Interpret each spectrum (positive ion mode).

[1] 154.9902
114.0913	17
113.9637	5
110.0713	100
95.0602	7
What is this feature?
Reads as iron adduct ion (FeC4H7N2O+). This scan alone may not settle the call. tR 0.2 min.

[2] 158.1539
158.1541	74	C9H20NO+ (precursor)
118.0861	39
116.0705	26
115.0862	5
102.0912	22	C5H12NO+ loss of C4H8
100.0759	8	C5H10NO+ loss of C4H10
87.0551	4
72.0811	100	C4H10N+ loss of C5H10O
70.0656	5	C4H8N+ loss of C5H12O
What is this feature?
Likely formula C9H19NO ([M+H]+, ion C9H20NO+). tR 0.4 min.

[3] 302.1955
302.1954	100	C15H28NO5+ (precursor)
213.9692	26
202.1071	60	C9H16NO4+
195.9589	27
190.9525	6
172.9427	18
164.9210	4
162.0760	17	C6H12NO4+
145.0497	6	C6H9O4+
142.9395	4
127.0390	6	C6H7O3+
112.9690	4
66.9186	3
57.0704	4	C4H9+
Identity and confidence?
Tentatively CC1(C)CC(O)CC(C)(C)N1CCOC(=O)CCC(=O)O (C15H27NO5, [M+H]+). This scan alone may not settle the call. tR 0.5 min.
Structure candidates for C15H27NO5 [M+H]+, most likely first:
CC1(C)CC(O)CC(C)(C)N1CCOC(=O)CCC(=O)O 65%
not listed 35%

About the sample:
Source: Rattus norvegicus
Acquired on: Q Exactive
Preparation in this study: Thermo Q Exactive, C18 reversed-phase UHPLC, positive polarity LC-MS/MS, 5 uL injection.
Method: C18 RP-UHPLC, Q Exactive, positive mode
Material: plasma
